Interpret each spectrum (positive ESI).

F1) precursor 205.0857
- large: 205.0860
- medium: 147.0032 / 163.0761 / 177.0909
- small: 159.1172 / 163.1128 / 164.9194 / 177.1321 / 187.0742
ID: Tentative composition C12H13O3+. A better scan would help confirm this. Eluted at 13.5 min.

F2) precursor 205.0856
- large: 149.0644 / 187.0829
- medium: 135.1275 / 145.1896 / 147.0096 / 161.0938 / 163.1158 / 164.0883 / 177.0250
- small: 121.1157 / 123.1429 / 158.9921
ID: Tentative composition C12H13O3+. A better scan would help confirm this. Much of the strong signal is not assigned to this ion. Eluted at 13.3 min.

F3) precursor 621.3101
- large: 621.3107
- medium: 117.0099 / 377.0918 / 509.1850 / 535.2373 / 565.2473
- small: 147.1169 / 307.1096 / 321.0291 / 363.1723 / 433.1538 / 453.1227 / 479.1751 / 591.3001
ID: Likely formula C33H50O7P2 ([M+H]+, ion C33H51O7P2+). A better scan would help confirm this. Confidence 0.85. Eluted at 12.8 min.
Peaks: 621.3107 = C33H51O7P2+ (precursor); 591.3001 = C32H49O6P2+ (loss of CH2O); 565.2473 = C29H43O7P2+ (loss of C4H8); 535.2373 = C28H41O6P2+ (loss of C5H10O); 509.1850 = C25H35O7P2+; 479.1751 = C24H33O6P2+; 453.1227 = C21H27O7P2+; 433.1538 = C19H31O7P2+; 377.0918 = C15H23O7P2+; 363.1723 = C20H28O4P+; 321.0291 = C11H15O7P2+; 307.1096 = C16H20O4P+; 147.1169 = C11H15+
Ranked candidates for C33H50O7P2 [M+H]+: CC(C)(C)c1ccc(OP2OCC3(CO2)COP(=O)(Oc2ccc(C(C)(C)C)cc2C(C)(C)C)OC3)c(C(C)(C)C)c1 (0.29); CC(C)(C)c1ccc(OP2(=O)OCC3(CO2)COP(=O)(c2ccc(C(C)(C)C)cc2C(C)(C)C)OC3)c(C(C)(C)C)c1 (in silico) (0.03); something else (0.68)

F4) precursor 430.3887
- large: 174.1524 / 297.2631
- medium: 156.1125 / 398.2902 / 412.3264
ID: Tentative composition C25H52NO4+. Much of the strong signal is not assigned to this ion. Eluted at 12.4 min.

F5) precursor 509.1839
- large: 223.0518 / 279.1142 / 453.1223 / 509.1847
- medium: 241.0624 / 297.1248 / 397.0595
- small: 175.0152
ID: Likely metal adduct ion. Confidence 0.66. Eluted at 12.2 min.

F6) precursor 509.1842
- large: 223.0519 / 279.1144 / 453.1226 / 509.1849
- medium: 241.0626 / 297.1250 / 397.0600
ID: Likely metal adduct ion. Confidence 0.66. Eluted at 12.0 min.

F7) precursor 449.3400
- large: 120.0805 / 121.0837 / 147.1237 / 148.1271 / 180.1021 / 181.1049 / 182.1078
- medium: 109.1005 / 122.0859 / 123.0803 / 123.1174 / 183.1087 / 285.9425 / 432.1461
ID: Fragments with one fitting formula: 147.1237 C5H15N4O+, 123.1174 C9H15+, 123.0803 C8H11O+, 120.0805 C8H10N+, 109.1005 C8H13+. Commonly read as 120.0805 (phenylalanine immonium), though other structures fit. No formula scored well. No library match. Eluted at 13.4 min.

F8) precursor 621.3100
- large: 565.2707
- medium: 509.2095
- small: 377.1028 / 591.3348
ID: Composition C33H51O7P2+; not identified further. A better scan would help confirm this. Much of the strong signal is not assigned to this ion. Eluted at 13.0 min.

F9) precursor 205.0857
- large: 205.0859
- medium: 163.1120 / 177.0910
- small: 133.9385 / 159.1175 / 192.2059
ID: Tentative composition C12H13O3+. Eluted at 12.7 min.

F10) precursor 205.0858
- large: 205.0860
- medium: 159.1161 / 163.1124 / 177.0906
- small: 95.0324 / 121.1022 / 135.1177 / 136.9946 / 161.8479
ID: Tentative composition C12H13O3+. A better scan would help confirm this. Eluted at 12.5 min.

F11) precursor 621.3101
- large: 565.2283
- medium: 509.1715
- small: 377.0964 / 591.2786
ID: Composition C33H51O7P2+; not identified further. A better scan would help confirm this. Much of the strong signal is not assigned to this ion. Eluted at 12.8 min.

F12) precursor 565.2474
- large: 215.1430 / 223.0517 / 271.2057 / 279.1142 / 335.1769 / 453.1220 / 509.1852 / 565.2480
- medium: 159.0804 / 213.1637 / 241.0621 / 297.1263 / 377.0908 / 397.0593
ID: Tentative composition C29H43O7P2+. Confidence 0.58. Eluted at 12.3 min.
Peaks: 565.2480 = C29H43O7P2+ (precursor); 509.1852 = C25H35O7P2+ (loss of C4H8); 453.1220 = C21H27O7P2+; 397.0593 = C17H19O7P2+; 377.0908 = C15H23O7P2+; 335.1769 = C19H28O3P+; 297.1263 = C22H17O+; 279.1142 = C15H20O3P+; 271.2057 = C19H27O+; 241.0621 = C11H14O4P+; 223.0517 = C11H12O3P+; 215.1430 = C15H19O+; 213.1637 = C16H21+; 159.0804 = C11H11O+

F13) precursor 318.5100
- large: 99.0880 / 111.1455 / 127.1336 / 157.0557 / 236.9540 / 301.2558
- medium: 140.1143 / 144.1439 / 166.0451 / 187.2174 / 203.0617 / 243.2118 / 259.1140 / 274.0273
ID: No formula scored well. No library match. Eluted at 12.5 min.

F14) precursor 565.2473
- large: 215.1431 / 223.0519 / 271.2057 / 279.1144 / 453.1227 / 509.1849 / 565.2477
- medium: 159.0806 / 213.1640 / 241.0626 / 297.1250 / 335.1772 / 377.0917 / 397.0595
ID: Tentative composition C29H43O7P2+. Confidence 0.58. Eluted at 12.0 min.
Peaks: 565.2477 = C29H43O7P2+ (precursor); 509.1849 = C25H35O7P2+ (loss of C4H8); 453.1227 = C21H27O7P2+; 397.0595 = C17H19O7P2+; 377.0917 = C15H23O7P2+; 335.1772 = C19H28O3P+; 297.1250 = C15H22O4P+; 279.1144 = C15H20O3P+; 271.2057 = C19H27O+; 241.0626 = C11H14O4P+; 223.0519 = C11H12O3P+; 215.1431 = C15H19O+; 213.1640 = C16H21+; 159.0806 = C11H11O+

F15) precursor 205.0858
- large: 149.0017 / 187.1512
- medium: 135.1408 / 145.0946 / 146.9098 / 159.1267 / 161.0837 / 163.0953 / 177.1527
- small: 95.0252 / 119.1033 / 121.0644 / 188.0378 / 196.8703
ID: Tentative composition C12H13O3+. A better scan would help confirm this. Much of the strong signal is not assigned to this ion. Eluted at 12.5 min.

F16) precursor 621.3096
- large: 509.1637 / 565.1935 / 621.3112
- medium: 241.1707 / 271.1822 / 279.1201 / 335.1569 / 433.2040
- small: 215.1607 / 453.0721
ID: Composition C33H51O7P2+; not identified further. A better scan would help confirm this. Much of the strong signal is not assigned to this ion. Eluted at 12.3 min.

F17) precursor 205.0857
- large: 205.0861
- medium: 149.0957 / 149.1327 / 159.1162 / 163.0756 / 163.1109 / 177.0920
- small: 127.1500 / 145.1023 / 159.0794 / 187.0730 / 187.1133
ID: Tentative composition C12H13O3+. A better scan would help confirm this. Eluted at 12.4 min.

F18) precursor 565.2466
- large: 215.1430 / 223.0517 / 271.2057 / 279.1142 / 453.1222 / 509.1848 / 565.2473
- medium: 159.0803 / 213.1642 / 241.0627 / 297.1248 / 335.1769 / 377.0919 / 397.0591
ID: Tentative composition C29H43O7P2+. Confidence 0.58. Eluted at 12.2 min.
Peaks: 565.2473 = C29H43O7P2+ (precursor); 509.1848 = C25H35O7P2+ (loss of C4H8); 453.1222 = C21H27O7P2+; 397.0591 = C17H19O7P2+; 377.0919 = C15H23O7P2+; 335.1769 = C19H28O3P+; 297.1248 = C15H22O4P+; 279.1142 = C15H20O3P+; 271.2057 = C19H27O+; 241.0627 = C11H14O4P+; 223.0517 = C11H12O3P+; 215.1430 = C15H19O+; 213.1642 = C16H21+; 159.0803 = C11H11O+

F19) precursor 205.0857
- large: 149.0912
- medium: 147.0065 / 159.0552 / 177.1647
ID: Tentative composition C12H13O3+. A better scan would help confirm this. Much of the strong signal is not assigned to this ion. Eluted at 13.5 min.

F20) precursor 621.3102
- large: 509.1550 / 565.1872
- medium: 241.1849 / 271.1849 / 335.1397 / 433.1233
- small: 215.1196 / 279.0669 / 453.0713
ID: Composition C33H51O7P2+; not identified further. A better scan would help confirm this. Much of the strong signal is not assigned to this ion. Eluted at 12.4 min.

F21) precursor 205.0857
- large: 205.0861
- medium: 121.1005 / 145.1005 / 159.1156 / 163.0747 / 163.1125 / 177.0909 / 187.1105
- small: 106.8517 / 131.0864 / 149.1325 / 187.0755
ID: Tentative composition C12H13O3+. A better scan would help confirm this. Confidence 0.78. Eluted at 12.9 min.
Peaks: 205.0861 = C12H13O3+ (precursor); 187.0755 = C12H11O2+ (loss of H2O); 177.0909 = C11H13O2+ (loss of CO); 163.0747 = C10H11O2+ (loss of C2H2O); 131.0864 = C10H11+ (loss of C2H2O3); 121.1005 = C9H13+ (loss of C3O3)

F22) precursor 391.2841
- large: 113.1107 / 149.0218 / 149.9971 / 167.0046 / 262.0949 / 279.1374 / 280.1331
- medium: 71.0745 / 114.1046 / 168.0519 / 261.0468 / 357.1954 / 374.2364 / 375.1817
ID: Tentative composition C24H39O4+. Much of the strong signal is not assigned to this ion. Eluted at 12.8 min.

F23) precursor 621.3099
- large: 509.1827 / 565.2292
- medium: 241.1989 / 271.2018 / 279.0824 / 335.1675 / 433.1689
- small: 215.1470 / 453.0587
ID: Composition C33H51O7P2+; not identified further. A better scan would help confirm this. Much of the strong signal is not assigned to this ion. Eluted at 12.6 min.

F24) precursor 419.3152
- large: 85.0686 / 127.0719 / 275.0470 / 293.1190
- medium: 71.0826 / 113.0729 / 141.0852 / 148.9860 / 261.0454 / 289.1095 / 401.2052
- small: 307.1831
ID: Composition C26H43O4+; not identified further. A better scan would help confirm this. Much of the strong signal is not assigned to this ion. Eluted at 13.5 min.

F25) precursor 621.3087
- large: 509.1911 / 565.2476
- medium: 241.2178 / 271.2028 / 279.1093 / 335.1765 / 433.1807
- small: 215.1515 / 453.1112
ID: Likely formula C33H50O7P2 ([M+H]+, ion C33H51O7P2+). Class: Benzene and substituted derivatives. A better scan would help confirm this. Confidence 0.89. Eluted at 12.1 min.
Peaks: 565.2476 = C29H43O7P2+ (loss of C4H8); 335.1765 = C19H28O3P+
Ranked candidates for C33H50O7P2 [M+H]+: CC(C)(C)c1ccc(OP2OCC3(CO2)COP(=O)(Oc2ccc(C(C)(C)C)cc2C(C)(C)C)OC3)c(C(C)(C)C)c1 (0.29); CC(C)(C)c1ccc(OP2(=O)OCC3(CO2)COP(=O)(c2ccc(C(C)(C)C)cc2C(C)(C)C)OC3)c(C(C)(C)C)c1 (in silico) (0.03); something else (0.68)

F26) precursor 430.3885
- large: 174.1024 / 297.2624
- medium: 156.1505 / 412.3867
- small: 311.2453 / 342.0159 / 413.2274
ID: Tentative composition C25H52NO4+. Eluted at 12.6 min.

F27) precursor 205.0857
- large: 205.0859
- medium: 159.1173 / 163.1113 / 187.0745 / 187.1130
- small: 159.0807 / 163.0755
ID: Tentative composition C12H13O3+. Eluted at 13.1 min.

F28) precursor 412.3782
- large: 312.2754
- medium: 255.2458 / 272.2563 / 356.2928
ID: Tentative composition C25H50NO3+. A better scan would help confirm this. Much of the strong signal is not assigned to this ion. Eluted at 12.8 min.

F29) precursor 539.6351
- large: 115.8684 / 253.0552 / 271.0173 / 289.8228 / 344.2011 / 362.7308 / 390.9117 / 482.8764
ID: Likely inorganic or metal-containing ion. Confidence 0.65. Eluted at 13.1 min.

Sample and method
Mass spectrometer: LTQ Velos ETD
Preparation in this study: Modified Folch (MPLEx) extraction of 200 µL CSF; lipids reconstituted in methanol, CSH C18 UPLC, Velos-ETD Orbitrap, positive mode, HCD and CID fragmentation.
Run details: method: lipidomics LC-MS/MS positive mode; run type: pooled QC
Title: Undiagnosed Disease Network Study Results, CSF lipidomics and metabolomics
